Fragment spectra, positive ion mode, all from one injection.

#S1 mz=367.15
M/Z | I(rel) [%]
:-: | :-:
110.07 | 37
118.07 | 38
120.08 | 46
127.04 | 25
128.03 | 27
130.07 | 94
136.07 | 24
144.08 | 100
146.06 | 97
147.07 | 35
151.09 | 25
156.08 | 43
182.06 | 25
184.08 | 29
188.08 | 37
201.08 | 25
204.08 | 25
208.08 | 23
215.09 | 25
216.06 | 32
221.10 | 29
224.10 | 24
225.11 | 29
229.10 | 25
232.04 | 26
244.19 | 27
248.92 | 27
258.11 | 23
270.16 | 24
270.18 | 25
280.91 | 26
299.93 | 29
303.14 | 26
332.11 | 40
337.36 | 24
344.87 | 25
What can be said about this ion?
Best ion formula, uncertain: C17H23N2O7+. This spectrum alone may not be enough to confirm it. tR 80 s.

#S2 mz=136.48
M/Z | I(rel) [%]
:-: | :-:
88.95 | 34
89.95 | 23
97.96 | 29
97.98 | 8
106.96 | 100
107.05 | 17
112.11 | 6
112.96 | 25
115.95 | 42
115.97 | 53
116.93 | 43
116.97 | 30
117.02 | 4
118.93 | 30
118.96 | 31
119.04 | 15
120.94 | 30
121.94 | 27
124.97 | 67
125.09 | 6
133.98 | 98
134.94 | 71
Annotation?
Likely inorganic or metal-containing ion. A better scan would help confirm this. tR 140 s.

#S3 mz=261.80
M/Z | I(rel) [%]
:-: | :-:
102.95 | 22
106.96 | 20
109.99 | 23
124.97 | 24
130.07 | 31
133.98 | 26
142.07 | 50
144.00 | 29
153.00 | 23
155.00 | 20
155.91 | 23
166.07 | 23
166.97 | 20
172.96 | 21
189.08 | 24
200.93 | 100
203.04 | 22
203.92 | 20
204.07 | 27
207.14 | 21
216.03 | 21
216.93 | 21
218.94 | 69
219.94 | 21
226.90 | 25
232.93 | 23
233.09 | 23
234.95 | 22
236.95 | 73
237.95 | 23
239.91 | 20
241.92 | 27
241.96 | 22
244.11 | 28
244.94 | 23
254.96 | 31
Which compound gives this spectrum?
Likely inorganic or metal-containing ion. tR 241 s.

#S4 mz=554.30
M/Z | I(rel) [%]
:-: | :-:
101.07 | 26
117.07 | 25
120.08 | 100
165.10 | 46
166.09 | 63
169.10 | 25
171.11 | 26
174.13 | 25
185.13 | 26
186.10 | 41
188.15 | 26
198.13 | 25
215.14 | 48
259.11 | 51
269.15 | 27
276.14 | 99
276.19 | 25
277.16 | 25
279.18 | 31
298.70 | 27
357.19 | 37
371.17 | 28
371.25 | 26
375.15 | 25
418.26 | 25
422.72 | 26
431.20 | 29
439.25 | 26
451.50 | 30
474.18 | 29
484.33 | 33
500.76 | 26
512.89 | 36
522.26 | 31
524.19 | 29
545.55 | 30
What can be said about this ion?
Best ion formula, uncertain: C29H40N5O6+. This spectrum alone may not be enough to confirm it. tR 242 s.

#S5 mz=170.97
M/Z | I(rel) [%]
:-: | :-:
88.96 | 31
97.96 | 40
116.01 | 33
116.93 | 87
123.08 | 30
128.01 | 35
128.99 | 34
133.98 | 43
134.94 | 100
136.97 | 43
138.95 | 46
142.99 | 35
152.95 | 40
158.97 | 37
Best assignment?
Likely inorganic or metal-containing ion. tR 248 s.

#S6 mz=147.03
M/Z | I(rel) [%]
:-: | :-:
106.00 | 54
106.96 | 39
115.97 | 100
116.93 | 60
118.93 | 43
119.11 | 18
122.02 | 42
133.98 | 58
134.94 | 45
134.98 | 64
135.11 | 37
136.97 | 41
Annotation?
Likely inorganic or metal-containing ion. tR 257 s.

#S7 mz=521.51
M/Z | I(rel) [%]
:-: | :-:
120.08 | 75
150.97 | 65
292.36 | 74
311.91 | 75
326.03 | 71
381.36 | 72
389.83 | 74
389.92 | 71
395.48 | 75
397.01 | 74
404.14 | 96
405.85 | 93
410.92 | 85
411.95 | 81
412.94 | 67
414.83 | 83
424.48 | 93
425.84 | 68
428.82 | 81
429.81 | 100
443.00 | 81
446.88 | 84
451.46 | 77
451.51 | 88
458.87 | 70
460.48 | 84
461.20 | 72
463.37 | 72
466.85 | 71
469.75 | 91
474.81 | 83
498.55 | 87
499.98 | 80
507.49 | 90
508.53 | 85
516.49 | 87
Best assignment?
Likely inorganic or metal-containing ion. tR 291 s.

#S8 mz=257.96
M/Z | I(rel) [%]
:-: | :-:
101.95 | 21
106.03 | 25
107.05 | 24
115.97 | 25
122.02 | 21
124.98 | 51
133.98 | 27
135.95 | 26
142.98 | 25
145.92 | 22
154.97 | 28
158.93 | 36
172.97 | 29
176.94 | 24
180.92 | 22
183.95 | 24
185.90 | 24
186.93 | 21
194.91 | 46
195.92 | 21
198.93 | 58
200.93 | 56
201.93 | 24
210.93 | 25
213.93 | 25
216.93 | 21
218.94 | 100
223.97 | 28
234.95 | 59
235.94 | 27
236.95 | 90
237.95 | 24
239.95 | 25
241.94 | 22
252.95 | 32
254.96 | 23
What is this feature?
Likely inorganic or metal-containing ion. tR 297 s.

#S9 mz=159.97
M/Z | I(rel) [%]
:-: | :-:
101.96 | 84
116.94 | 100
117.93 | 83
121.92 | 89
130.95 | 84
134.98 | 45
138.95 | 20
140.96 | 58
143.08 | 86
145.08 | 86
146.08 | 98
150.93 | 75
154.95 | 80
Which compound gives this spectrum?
Likely inorganic or metal-containing ion. tR 302 s.

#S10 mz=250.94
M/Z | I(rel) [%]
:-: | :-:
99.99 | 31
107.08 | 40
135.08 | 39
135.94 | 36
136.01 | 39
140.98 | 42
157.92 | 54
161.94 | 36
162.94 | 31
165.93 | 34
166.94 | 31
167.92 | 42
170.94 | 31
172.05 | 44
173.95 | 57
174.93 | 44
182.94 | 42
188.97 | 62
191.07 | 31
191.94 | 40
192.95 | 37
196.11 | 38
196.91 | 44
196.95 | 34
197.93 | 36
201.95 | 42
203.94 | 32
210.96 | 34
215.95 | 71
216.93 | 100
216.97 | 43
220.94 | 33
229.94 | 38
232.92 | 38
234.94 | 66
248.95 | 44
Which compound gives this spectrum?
Likely inorganic or metal-containing ion. tR 330 s.

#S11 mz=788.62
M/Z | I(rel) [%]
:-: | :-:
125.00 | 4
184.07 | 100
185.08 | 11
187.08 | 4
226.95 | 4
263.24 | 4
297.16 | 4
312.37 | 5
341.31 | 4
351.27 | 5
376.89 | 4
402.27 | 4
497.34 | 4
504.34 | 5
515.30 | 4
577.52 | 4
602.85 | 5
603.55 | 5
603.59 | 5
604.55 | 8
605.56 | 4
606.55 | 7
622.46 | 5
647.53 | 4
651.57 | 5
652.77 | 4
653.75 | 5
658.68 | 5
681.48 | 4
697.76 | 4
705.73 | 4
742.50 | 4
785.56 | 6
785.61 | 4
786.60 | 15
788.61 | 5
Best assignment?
Ion C44H87NO8P+, likely [M+H]+ of C44H86NO8P; structure open. tR 435 s.

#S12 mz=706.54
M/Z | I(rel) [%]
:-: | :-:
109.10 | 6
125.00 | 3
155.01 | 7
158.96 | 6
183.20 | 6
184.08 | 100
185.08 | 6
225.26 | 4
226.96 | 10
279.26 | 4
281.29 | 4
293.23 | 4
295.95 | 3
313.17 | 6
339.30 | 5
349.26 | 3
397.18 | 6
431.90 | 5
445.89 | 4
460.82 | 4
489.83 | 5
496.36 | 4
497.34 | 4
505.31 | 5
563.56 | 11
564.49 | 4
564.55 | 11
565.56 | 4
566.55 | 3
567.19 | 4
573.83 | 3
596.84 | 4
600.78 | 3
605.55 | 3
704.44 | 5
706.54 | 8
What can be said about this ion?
Likely the lipid PC 30:0 (C38H76NO8P, [M+H]+). tR 519 s.

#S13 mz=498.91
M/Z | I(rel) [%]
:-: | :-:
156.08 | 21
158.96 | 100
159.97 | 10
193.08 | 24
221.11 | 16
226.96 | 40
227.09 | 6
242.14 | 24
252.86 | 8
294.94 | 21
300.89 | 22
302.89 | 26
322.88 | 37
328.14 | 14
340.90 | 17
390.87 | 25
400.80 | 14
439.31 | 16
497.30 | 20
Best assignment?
Likely inorganic or metal-containing ion. tR 536 s.

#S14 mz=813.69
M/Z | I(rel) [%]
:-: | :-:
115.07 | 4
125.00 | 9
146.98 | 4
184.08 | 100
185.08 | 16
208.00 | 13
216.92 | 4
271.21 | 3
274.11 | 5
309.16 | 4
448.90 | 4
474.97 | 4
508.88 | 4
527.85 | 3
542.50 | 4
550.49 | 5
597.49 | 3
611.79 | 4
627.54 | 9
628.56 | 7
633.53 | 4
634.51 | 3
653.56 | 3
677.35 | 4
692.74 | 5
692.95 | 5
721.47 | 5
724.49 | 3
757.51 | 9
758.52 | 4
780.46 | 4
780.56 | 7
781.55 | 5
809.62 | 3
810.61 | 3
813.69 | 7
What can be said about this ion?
Likely the lipid SM 42:2;O2 (C47H93N2O6P, [M+H]+). tR 552 s.

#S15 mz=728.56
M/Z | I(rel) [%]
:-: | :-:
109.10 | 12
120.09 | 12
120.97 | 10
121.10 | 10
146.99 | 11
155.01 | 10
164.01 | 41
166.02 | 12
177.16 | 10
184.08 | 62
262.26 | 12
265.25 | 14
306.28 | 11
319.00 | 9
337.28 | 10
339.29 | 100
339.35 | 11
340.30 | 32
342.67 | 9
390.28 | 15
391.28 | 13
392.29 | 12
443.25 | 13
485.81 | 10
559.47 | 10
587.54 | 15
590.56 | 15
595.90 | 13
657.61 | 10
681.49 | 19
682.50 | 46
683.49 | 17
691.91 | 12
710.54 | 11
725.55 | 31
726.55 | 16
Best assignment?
Best ion formula, uncertain: C41H79NO7P+. tR 592 s.

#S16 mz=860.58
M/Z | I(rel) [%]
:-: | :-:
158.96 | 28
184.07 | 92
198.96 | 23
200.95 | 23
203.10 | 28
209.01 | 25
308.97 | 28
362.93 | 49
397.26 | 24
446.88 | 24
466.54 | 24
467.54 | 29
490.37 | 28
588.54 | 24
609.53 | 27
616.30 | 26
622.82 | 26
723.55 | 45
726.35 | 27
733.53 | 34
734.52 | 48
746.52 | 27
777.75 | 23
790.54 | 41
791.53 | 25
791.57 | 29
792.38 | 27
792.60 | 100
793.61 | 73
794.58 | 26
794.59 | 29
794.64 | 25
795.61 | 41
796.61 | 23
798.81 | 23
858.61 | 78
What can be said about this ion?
Best ion formula, uncertain: C47H84NNaO9P+. Another ion of the same compound would help confirm this. tR 600 s.

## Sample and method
Species: Homo sapiens
Acquired on: maXis
Study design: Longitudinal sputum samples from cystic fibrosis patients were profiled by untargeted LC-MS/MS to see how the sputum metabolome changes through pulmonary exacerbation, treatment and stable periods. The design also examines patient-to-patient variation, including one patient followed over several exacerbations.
Sample: extract: ethyl acetate then methanol; method: Bruker maXis qTOF, positive mode, LC-MS/MS; material: sputum; clinical group: cystic fibrosis
Study: CF Sputum Samples Exacerbation Longitudinal
